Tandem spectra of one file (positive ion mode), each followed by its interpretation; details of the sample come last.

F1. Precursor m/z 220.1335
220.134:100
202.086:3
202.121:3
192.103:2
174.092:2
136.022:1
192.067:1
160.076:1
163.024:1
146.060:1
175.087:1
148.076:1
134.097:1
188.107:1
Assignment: Ion formula probably C13H18NO2+. RT 97 s.

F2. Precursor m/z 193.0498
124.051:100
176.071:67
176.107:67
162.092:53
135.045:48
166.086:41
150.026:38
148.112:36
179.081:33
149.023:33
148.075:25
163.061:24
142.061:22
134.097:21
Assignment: Small ions: 142.061 C5H8N3O2+, 124.051 C5H6N3O+. RT 109 s.

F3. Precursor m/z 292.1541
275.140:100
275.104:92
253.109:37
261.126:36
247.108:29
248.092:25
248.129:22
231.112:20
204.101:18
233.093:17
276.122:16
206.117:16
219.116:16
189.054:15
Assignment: Probably not a sample metabolite as such: calcium adduct ion, CaC11H25N4ONa+. RT 119 s.

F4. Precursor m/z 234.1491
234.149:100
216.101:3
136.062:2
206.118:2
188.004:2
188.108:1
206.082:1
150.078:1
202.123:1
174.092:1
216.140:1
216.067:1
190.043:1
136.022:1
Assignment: Ion formula C14H20NO2+; adduct and structure open. This scan alone may not settle the call. RT 182 s.

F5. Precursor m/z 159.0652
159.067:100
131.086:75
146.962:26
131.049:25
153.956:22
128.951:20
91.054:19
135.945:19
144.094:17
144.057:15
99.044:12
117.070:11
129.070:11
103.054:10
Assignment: C7H11O4+; most likely C7H10O4 as [M+H]+. No structure assigned. RT 218 s.

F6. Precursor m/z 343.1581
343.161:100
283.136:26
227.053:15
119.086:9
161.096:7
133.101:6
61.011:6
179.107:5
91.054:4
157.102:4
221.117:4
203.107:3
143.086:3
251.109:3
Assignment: Mass differences fit C2H4O2 to 283.136. Formula candidates: C17H27O5S+ (89% of fragment height). Assuming C17H27O5S+: peaks explained: 283.136 C15H23O3S+, 251.109 C14H19O2S+, 227.053 C14H11OS+, 221.117 C13H17O3+, 203.107 C13H15O2+, 179.107 C11H15O2+, 161.096 C11H13O+, 157.102 C12H13+, 143.086 C11H11+, 133.101 C10H13+, 119.086 C9H11+, 91.054 C7H7+, 61.011 C2H5S+. RT 320 s.

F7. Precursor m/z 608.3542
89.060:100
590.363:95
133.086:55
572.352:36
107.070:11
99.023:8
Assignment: Small ions: 133.086 C6H13O3+, 107.070 C4H11O3+, 89.060 C4H9O2+. RT 365 s.

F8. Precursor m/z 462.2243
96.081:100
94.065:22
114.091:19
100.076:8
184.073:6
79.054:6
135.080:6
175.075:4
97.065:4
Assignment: Small ions: 114.091 C6H12NO+, 100.076 C5H10NO+, 96.081 C6H10N+, 94.065 C6H8N+, 79.054 C6H7+. Formula candidates: C23H32N3O7+ (94% of fragment height); C21H37NO8P+ (94% of fragment height). RT 495 s.

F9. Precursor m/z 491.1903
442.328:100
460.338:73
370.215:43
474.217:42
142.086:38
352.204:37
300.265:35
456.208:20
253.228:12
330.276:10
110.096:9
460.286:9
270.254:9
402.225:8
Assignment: Small ions: 142.086 C7H12NO2+, 110.096 C7H12N+. RT 545 s.

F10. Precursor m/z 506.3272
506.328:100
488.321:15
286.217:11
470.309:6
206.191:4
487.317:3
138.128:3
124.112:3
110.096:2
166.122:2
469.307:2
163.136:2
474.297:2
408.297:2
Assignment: Small ions: 138.128 C9H16N+, 124.112 C8H14N+, 110.096 C7H12N+. RT 621 s.

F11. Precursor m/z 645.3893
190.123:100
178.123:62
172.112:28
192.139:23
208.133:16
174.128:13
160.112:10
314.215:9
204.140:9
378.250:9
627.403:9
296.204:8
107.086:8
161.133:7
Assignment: Small ions: 174.128 C12H16N+, 172.112 C12H14N+, 160.112 C11H14N+, 107.086 C8H11+. RT 625 s.

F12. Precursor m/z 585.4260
246.222:100 <C17H28N+>
567.434:53
567.347:5
508.393:4
264.234:4
90.961:3
316.120:3
156.102:3
Assignment: Ion formula C35H57N2O5+; adduct and structure open. This scan alone may not settle the call. RT 657 s.

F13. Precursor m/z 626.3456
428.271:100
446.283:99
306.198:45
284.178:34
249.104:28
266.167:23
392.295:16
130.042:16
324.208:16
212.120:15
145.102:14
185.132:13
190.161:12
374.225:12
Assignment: Mass differences fit C6H12O6 to 446.283. Formula candidates: C32H53NO9P+ (93% of fragment height). Assuming C32H53NO9P+: assigned ions: 446.283 C26H41NO3P+, 392.295 C27H38NO+, 185.132 C14H17+, 145.102 C11H13+. RT 710 s.

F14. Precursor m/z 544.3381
484.317:100 <C28H42N3O4+ (loss of C2H4O2)>
350.207:67 <C18H28N3O4+>
84.058:16
84.053:13
544.335:10 <C30H46N3O6+ (precursor)>
424.297:10
290.186:8 <C16H24N3O2+>
135.119:5
107.088:5
218.165:5 <C13H20N3+>
208.145:5 <C11H18N3O+>
416.256:4
93.072:4
342.254:3
Assignment: Ion formula probably C30H46N3O6+. RT 824 s.

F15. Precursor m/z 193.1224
193.122:100 <C12H17O2+ (precursor)>
137.060:33 <C8H9O2+ (loss of C4H8)>
149.023:21
175.050:6
178.078:4
133.101:3 <C10H13+ (loss of C2H4O2)>
57.070:3 <C4H9+>
147.055:3
133.065:2 <C9H9O+ (loss of C3H8O)>
147.117:2 <C11H15+ (loss of CH2O2)>
147.080:2 <C10H11O+ (loss of C2H6O)>
151.076:2 <C9H11O2+ (loss of C3H6)>
165.127:2 <C11H17O+ (loss of CO)>
119.086:2 <C9H11+ (loss of C3H6O2)>
Assignment: C12H17O2+; most likely C12H16O2 as [M+H]+. No structure assigned. RT 830 s.

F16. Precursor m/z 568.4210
532.400:100 <C32H54NO5+ (loss of 2 H2O)>
156.102:93 <C8H14NO2+>
312.217:83 <C17H30NO4+>
550.427:63
294.206:42 <C17H28NO3+>
514.389:38 <C32H52NO4+ (loss of 3 H2O)>
568.422:34 <C32H58NO7+ (precursor)>
472.378:21 <C30H50NO3+ (loss of C2H8O4)>
490.390:20 <C30H52NO4+ (loss of C2H6O3)>
284.222:17 <C16H30NO3+>
252.196:16 <C15H26NO2+>
147.116:14 <C11H15+>
266.212:13 <C16H28NO2+>
97.065:12 <C6H9O+>
Assignment: C32H58NO7+; most likely C32H57NO7 as [M+H]+. No structure assigned. RT 838 s.

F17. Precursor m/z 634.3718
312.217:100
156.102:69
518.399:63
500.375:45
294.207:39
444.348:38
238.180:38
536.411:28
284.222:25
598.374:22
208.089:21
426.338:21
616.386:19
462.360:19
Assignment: Small ions: 156.102 C8H14NO2+. Formula candidates: C36H53NNaO7+ (88% of fragment height). RT 842 s.

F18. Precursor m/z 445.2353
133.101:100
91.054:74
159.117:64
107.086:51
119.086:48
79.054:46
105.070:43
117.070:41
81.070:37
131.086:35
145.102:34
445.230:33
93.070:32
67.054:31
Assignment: Small ions: 159.117 C12H15+, 145.102 C11H13+, 133.101 C10H13+, 131.086 C10H11+, 119.086 C9H11+, 117.070 C9H9+, 107.086 C8H11+, 105.070 C8H9+, 93.070 C7H9+, 91.054 C7H7+, 81.070 C6H9+, 79.054 C6H7+, 67.054 C5H7+. Formula candidates: C22H38O7P+ (96% of fragment height); C27H34NaO4+ (96% of fragment height). RT 852 s.

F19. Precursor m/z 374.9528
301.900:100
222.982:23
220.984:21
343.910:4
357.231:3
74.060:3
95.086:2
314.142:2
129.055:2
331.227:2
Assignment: Formula candidates: C16H9BrClN2O2+ (53% of fragment height). RT 866 s.

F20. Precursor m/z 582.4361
312.217:100 <C17H30NO4+>
546.415:91 <C33H56NO5+ (loss of 2 H2O)>
156.102:87 <C8H14NO2+>
490.389:65 <C30H52NO4+ (loss of C3H8O3)>
564.444:59
472.377:50
528.405:41 <C33H54NO4+ (loss of 3 H2O)>
238.180:39 <C14H24NO2+>
582.439:34 <C33H60NO7+ (precursor)>
294.206:34 <C17H28NO3+>
97.065:25 <C6H9O+>
266.213:22 <C16H28NO2+>
284.223:18
147.117:15 <C11H15+>
Assignment: Ion formula probably C33H60NO7+. RT 886 s.

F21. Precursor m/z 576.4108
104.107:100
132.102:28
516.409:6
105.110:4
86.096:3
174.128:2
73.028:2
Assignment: Formula candidates: C30H58NO9+ (81% of fragment height). Assuming C30H58NO9+: assigned ions: 132.102 C6H14NO2+, 104.107 C5H14NO+. RT 1047 s.

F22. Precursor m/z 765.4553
489.247:100 <C25H38NaO8+>
517.278:56 <C27H42NaO8+>
500.396:44
104.107:38
236.150:35
482.392:17 <C36H50+•>
243.083:17 <C9H16NaO6+>
95.085:16 <C7H11+>
305.212:15 <C19H29O3+>
144.102:15
501.407:14 <C34H54NaO+>
132.102:13
93.070:12 <C7H9+>
97.028:12 <C5H5O2+>
Assignment: Ion formula probably C43H66NaO10+. RT 1290 s.

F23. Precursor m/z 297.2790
97.101:100 <C7H13+>
135.117:99 <C10H15+>
83.086:89 <C6H11+>
149.133:82 <C11H17+>
247.243:82 <C18H31+ (loss of CH6O2)>
95.086:79 <C7H11+>
121.101:78 <C9H13+>
69.070:71 <C5H9+>
81.070:55 <C6H9+>
109.101:54 <C8H13+>
163.149:53 <C12H19+>
111.117:52 <C8H15+>
265.253:49 <C18H33O+ (loss of CH4O)>
107.086:47 <C8H11+>
Assignment: Tentatively the lipid FA 18:1 methyl ester (C19H36O2, [M+H]+). RT 1305 s.

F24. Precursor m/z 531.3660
531.366:100 <C30H52NaO6+ (precursor)>
429.335:12 <C26H46NaO3+>
249.110:5 <C12H18NaO4+>
105.000:3
471.354:2
458.255:1
98.960:1
209.810:1
350.207:1
399.779:1
137.051:1
503.365:1
109.102:1 <C8H13+>
123.011:1
Assignment: Ion formula probably C30H52NaO6+. RT 1327 s.

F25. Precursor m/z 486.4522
300.254:100 <C17H34NO3+>
282.243:31
468.441:10 <C29H58NO3+ (loss of H2O)>
102.055:6 <C4H8NO2+>
74.060:3
Assignment: Tentatively the lipid Cer 29:0;O3 (C29H59NO4, [M+H]+). RT 1376 s.

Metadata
Source given for the study: environmental samples
Mass spectrometer: Q Exactive
Preparation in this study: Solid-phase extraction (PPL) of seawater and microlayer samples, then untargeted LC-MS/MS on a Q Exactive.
Extract: solid-phase extraction (PPL)
Setting: seaspray mesocosm
Material: total organic matter
Data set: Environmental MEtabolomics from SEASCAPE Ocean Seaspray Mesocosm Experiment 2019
